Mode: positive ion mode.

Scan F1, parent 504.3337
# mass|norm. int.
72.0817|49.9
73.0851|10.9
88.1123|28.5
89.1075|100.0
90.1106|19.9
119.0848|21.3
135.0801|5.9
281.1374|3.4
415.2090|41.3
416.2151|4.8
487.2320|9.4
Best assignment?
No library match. No confident formula. Small ions: 89.1075 C4H13N2+, 88.1123 C5H14N+, 72.0817 C4H10N+. Retention time: 41 s.

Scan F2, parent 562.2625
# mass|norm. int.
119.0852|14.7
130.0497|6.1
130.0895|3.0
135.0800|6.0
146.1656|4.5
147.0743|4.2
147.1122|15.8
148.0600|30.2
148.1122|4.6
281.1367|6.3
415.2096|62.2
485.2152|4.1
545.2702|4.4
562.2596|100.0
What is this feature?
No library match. No confident formula. Small ions: 148.1122 C10H14N+, 147.1122 C6H15N2O2+, 146.1656 C7H20N3+, 130.0497 C5H8NO3+, 119.0852 C9H11+. Retention time: 46 s.

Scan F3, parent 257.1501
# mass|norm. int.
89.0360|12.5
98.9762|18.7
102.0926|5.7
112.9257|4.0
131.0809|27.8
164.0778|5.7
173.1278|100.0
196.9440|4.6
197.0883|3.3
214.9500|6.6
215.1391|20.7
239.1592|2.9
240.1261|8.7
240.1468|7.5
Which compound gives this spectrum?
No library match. Candidate ion formulas, none certain: C12H21N2O4+ (43% of fragment height). The first would be C12H20N2O4 as [M+H]+. Under C12H21N2O4+: fragments: 215.1391 C10H19N2O3+, 173.1278 C8H17N2O2+, 131.0809 C5H11N2O2+. Precursor loses C2H2O to 215.1391. Retention time: 6 s.

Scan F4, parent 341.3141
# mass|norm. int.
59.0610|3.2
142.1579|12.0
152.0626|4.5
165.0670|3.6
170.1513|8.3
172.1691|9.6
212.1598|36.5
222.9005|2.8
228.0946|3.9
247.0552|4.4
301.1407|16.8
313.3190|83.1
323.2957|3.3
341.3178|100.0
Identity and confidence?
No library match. No confident formula. Precursor loses CO to 313.3190. Small ions: 142.1579 C9H20N+. Retention time: 89 s.

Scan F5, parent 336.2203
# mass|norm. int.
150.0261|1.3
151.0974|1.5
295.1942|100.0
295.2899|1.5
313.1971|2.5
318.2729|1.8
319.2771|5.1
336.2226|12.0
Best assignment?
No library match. Candidate ion formulas, none certain: C16H34NO4S+ (60% of fragment height). Retention time: 137 s.

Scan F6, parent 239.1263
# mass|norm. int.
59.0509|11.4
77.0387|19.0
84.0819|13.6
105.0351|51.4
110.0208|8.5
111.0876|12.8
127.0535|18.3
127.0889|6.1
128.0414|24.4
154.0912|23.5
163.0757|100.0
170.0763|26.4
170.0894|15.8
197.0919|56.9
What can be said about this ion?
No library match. No confident formula. Small ions: 84.0819 C5H10N+, 77.0387 C6H5+. Retention time: 203 s.

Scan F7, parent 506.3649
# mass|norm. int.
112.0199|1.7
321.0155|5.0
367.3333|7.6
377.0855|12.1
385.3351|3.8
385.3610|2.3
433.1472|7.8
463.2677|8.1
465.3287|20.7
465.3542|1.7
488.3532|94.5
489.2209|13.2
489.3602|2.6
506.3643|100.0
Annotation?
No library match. Candidate ion formulas, none certain: C30H52NO3S+ (50% of fragment height). Precursor loses H2O to 488.3532. Retention time: 148 s.

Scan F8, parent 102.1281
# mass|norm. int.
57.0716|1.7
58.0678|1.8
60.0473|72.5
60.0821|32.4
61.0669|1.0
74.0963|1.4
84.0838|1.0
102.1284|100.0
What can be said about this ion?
Ion formula probably C6H16N+. Retention time: 98 s.

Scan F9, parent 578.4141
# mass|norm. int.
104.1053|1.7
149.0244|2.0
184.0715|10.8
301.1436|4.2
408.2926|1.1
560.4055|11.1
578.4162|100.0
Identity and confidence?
Peaks explained: 560.4055 C30H59NO6P+, 149.0244 C8H5O3+. Ion C30H61NO7P+, likely [M+H]+ of C30H60NO7P; structure open. Class: Glycerophospholipids. Confidence 0.92. Retention time: 204 s.

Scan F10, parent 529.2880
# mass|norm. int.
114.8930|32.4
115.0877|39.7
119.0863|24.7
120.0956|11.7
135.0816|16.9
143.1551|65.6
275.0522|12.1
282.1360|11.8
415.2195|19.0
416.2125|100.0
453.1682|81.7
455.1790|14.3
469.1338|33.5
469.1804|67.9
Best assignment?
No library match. No confident formula. Small ions: 143.1551 C8H19N2+, 119.0863 C9H11+, 115.0877 C5H11N2O+. Retention time: 44 s.

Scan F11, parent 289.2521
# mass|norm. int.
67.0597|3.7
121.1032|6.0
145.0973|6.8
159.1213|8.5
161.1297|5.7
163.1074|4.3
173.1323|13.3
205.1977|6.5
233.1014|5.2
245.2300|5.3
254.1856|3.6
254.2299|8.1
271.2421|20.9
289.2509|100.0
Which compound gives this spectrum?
Assigned ions: 271.2421 C20H31+, 173.1323 C13H17+. Ion C20H33O+, likely [M+H]+ of C20H32O; structure open. Retention time: 167 s.

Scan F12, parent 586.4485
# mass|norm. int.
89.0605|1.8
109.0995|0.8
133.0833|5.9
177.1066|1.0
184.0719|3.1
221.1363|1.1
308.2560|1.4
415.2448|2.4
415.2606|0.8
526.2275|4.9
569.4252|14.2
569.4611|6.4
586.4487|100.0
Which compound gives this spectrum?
The ion is C29H64NO10+. This scan alone may not settle the call. Retention time: 84 s.

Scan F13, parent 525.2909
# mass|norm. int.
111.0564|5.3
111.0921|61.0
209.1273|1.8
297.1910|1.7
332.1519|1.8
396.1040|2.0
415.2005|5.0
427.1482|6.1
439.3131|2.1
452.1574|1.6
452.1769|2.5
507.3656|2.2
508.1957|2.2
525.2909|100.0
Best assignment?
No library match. No confident formula. Small ions: 111.0921 C6H11N2+, 111.0564 C5H7N2O+. Retention time: 45 s.

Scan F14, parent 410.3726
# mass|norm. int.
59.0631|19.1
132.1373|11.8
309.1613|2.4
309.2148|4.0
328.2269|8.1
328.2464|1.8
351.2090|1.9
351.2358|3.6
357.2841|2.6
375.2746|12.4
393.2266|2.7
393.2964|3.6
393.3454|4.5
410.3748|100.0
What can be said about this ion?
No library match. No confident formula. Precursor loses NH3 to 393.3454. Small ions: 132.1373 C7H18NO+. Retention time: 145 s.

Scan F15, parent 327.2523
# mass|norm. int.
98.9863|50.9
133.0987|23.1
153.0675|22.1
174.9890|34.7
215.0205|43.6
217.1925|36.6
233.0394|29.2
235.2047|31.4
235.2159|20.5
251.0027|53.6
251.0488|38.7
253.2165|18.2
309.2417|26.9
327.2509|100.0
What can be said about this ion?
Fragments: 309.2417 C19H33O3+, 253.2165 C16H29O2+, 235.2047 C16H27O+. Ion formula probably C19H35O4+. Retention time: 106 s.

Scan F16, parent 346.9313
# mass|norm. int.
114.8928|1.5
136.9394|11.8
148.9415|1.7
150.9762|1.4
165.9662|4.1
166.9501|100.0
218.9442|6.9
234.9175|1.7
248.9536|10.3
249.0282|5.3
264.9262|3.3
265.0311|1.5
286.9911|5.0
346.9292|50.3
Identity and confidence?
Likely inorganic or metal-containing ion. Confidence 0.80. Retention time: 25 s.

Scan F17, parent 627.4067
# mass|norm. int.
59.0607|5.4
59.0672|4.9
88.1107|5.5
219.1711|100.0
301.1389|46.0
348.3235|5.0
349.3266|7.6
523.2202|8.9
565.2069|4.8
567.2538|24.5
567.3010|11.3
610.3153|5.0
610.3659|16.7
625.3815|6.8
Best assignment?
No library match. No confident formula. Small ions: 88.1107 C5H14N+, 59.0607 C2H7N2+. Retention time: 187 s.

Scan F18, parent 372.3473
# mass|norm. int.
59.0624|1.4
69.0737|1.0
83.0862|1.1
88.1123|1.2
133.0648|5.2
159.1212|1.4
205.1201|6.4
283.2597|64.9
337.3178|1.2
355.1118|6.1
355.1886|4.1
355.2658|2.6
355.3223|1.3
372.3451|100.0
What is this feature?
Ion formula probably C22H46NO3+. This scan alone may not settle the call. Retention time: 112 s.

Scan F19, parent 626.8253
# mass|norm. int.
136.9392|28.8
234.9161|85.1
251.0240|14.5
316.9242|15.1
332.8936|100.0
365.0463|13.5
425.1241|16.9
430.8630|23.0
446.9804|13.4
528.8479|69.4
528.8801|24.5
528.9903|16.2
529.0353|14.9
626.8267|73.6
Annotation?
Likely inorganic or metal-containing ion. This scan alone may not settle the call. Confidence 0.74. Retention time: 28 s.

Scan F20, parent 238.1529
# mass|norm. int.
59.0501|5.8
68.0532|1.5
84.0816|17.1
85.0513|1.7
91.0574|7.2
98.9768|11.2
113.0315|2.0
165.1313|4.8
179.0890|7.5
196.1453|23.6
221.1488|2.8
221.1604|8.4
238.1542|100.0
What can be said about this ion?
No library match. No confident formula. Small ions: 84.0816 C5H10N+, 59.0501 C3H7O+. Often a marker: 84.0816 (lysine or pipecolate immonium); isomers are possible. Retention time: 191 s.

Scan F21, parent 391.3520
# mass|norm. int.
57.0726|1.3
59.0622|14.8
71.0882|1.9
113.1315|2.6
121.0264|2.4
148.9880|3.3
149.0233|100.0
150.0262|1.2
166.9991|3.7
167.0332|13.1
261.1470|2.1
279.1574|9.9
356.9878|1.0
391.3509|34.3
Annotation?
The ion is C21H47N2O4+. Another ion of the same compound would help confirm this. Retention time: 135 s.

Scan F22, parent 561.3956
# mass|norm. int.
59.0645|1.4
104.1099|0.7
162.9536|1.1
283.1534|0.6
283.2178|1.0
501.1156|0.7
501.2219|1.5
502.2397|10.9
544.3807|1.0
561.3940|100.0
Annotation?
The ion is C28H58NaO9+. Another ion of the same compound would help confirm this. Retention time: 102 s.

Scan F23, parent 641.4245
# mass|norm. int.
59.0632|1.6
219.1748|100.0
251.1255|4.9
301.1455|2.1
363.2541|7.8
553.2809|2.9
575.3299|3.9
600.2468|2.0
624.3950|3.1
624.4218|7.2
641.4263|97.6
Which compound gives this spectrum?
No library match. Candidate ion formulas, none certain: C36H57N4O6+ (70% of fragment height). Retention time: 204 s.

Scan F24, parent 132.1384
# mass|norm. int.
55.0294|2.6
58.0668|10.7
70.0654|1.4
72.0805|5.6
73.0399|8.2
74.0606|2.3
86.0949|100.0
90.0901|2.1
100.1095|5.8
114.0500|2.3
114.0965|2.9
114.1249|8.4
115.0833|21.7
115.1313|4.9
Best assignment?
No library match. No confident formula. Small ions: 72.0805 C4H10N+. Retention time: 8 s.

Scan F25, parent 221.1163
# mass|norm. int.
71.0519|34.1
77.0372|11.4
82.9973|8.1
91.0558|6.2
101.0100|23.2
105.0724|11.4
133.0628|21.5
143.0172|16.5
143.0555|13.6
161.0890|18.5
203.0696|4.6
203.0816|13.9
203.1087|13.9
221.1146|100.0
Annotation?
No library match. No confident formula. Retention time: 85 s.

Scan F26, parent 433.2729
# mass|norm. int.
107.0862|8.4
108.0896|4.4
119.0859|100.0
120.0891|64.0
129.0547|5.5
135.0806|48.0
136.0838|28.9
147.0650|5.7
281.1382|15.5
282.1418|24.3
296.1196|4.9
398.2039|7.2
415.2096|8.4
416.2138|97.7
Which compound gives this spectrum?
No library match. No confident formula. Small ions: 119.0859 C9H11+, 107.0862 C8H11+. Retention time: 43 s.

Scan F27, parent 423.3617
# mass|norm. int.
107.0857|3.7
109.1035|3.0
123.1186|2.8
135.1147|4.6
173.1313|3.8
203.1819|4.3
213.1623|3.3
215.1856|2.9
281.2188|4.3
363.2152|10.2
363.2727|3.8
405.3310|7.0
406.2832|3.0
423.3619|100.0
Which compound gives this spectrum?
Ion formula probably C30H47O+. Another ion of the same compound would help confirm this. Retention time: 138 s.

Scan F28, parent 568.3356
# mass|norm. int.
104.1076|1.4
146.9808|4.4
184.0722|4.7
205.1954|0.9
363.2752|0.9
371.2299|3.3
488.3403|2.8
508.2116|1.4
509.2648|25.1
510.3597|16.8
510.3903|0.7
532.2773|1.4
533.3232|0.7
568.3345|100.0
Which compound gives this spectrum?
Likely the lipid LPC 20:3 (C28H52NO7P, [M+Na]+). This scan alone may not settle the call. Confidence 0.81. Retention time: 103 s.

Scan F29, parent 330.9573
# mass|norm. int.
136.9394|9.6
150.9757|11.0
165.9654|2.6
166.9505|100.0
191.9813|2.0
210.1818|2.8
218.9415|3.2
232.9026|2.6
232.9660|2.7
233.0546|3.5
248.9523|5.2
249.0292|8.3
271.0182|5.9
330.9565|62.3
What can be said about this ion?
Likely inorganic or metal-containing ion. Confidence 0.80. Retention time: 25 s.

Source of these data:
Organism: Homo sapiens
Run details: time: 24 hours; genotype: TM6SF2 wild type overexpression; medium: delipidated serum DMEM; strain: HuH-7_Lok; treatment: BSA-oleic acid; method: positive mode QTOF; dose: 200 uM; material: cells
Project: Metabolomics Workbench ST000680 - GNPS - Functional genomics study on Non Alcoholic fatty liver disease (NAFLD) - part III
